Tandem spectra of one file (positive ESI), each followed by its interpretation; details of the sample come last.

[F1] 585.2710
55.0549 2
59.0497 2
69.0704 2
87.0442 2
89.0598 16
90.9768 2
91.8921 2
111.1170 3
133.0862 9
157.8547 2
166.0502 2
177.1467 2
180.1031 2
186.1687 2
225.1027 4
238.1099 14 C15H14N2O+•
239.1161 2
241.1339 3
253.1337 100 C16H17N2O+
254.1380 16
321.9366 2
345.1447 39 C18H21N2O5+
346.1481 7
355.0469 2
383.9251 2
485.8606 2
512.1542 2
543.9464 2
ID: C33H37N4O6+; most likely C33H36N4O6 as [M+H]+. No structure assigned. Class: Tetrapyrroles and derivatives. Retention 4.8 min.
Structure candidates for C33H36N4O6 [M+H]+, most likely first: C=CC1=C(C)C(=Cc2[nH]c(Cc3[nH]c(C=C4NC(=O)C(C)=C4CCC(=O)O)c(CCC(=O)O)c3C)c(C)c2C=C)NC1=O 14% | C=CC1=C(C)C(=O)NC1=Cc1[nH]c(Cc2[nH]c(C=C3NC(=O)C(C)=C3CCC(=O)O)c(CCC(=O)O)c2C)c(C=C)c1C 7% | C=C=c1c(C)c(O)[nH]c1=Cc1[nH]c(Cc2[nH]c(C=c3[nH]c(O)c(C)c3=CCC(=O)O)c(CCC(=O)O)c2C)c(C)c1C=C 4% | none of these 75%

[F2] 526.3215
89.0600 13
90.9767 11
95.0157 5 C2H7O2S+
96.9082 6
123.8518 6
126.0223 21 C2H8NO3S+
133.0861 7
139.1186 6
151.1485 6 C11H19+
165.0913 100 C10H13O2+
166.0949 7
171.1744 6 C11H23O+
307.3097 6
325.6776 8
337.2732 11 C21H37O3+
345.2544 7
367.9825 7
369.1637 6
374.2362 8 C19H36NO4S+
397.6828 6
443.3453 8
ID: C28H48NO6S+; most likely C28H47NO6S as [M+H]+. No structure assigned. Class: Prenol lipids. This scan alone may not settle the call. Retention 5.3 min.
Structure candidates for C28H47NO6S [M+H]+, most likely first: Cc1c(C)c2c(c(C)c1O)CCC(C)(CCCC(C)CCCC(C)CCC(=O)NCCS(=O)(=O)O)O2 (in silico) 14% | none of these 86%

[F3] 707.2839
50.9051 3
65.0236 4 CH5O3+
74.0397 3
78.0906 4
89.0600 6
91.8910 10
103.9993 3
161.1232 4
163.9333 4
231.2495 4
266.8674 5
299.7484 4
357.1828 3
365.1360 100 C20H22NaO5+
366.1389 24
381.1226 4
449.7701 4
469.7740 5
493.1588 4
632.5791 4
636.4815 4
ID: [2M+Na]+ of C20H22O5; best candidate, uncertain: Di(propylene glycol) dibenzoate, CC(COCC(C)OC(=O)c1ccccc1)OC(=O)c1ccccc1. Class: Benzene and substituted derivatives. This ion alone may not settle the call. Retention 5.6 min.

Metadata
Organism: Homo sapiens
Acquired on: Q Exactive
Study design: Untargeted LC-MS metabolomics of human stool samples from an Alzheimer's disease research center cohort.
Material: stool
Data set: U19 Stanford ADRC Samples
Tags: metabolomics, stool samples
